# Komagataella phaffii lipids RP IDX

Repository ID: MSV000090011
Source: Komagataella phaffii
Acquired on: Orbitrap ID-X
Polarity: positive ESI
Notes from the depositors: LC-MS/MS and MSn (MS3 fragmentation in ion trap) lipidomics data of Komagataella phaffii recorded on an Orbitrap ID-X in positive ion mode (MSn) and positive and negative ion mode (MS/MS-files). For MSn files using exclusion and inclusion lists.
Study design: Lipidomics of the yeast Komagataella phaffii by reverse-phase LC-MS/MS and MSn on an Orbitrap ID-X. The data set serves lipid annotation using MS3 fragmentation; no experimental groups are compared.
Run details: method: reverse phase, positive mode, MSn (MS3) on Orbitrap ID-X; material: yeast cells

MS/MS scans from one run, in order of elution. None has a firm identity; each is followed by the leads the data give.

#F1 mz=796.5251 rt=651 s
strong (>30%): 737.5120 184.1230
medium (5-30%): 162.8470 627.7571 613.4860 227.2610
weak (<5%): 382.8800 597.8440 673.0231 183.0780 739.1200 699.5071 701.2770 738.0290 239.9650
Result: Tentative composition C42H80KNO8P+. Another ion of the same compound would help confirm this.
Fragment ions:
  m/z 699.5071 C38H77KO6P+ loss of C4H3NO2

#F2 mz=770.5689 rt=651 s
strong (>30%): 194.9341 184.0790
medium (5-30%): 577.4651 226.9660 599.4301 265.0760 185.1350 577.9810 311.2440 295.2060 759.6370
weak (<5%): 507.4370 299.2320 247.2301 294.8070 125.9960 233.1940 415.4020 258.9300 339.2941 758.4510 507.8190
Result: Tentative composition C43H81NO8P+.

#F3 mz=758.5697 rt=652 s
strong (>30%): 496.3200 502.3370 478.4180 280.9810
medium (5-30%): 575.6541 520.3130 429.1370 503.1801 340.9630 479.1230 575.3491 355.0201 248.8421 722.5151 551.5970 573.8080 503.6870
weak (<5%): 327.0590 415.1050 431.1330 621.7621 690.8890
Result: Tentative composition C42H81NO8P+. A better scan would help confirm this.

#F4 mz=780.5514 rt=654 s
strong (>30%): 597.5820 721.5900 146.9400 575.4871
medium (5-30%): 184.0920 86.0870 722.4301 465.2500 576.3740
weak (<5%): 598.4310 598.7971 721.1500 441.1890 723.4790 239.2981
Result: Composition C42H80NNaO8P+; not identified further. A better scan would help confirm this.

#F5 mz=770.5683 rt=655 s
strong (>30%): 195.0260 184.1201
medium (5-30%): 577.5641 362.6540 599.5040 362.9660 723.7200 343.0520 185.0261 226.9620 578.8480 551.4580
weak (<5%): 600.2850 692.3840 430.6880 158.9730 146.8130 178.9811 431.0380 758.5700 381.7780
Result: Tentative composition C43H81NO8P+.

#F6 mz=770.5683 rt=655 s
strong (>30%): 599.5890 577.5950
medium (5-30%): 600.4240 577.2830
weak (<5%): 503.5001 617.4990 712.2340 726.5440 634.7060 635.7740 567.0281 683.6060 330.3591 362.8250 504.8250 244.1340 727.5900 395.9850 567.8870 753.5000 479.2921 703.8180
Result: Tentative composition C43H81NO8P+.

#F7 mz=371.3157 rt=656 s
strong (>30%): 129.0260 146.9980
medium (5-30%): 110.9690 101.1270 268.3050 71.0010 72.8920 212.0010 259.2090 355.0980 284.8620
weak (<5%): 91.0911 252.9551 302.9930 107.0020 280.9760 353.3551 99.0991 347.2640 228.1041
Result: Composition C22H43O4+; not identified further. A better scan would help confirm this. Much of the strong signal is not assigned to this ion.

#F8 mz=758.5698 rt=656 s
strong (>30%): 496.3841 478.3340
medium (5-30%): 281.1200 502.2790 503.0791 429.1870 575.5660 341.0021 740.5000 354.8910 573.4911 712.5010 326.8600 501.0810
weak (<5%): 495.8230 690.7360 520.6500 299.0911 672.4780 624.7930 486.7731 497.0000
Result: Tentative composition C42H81NO8P+. A better scan would help confirm this.
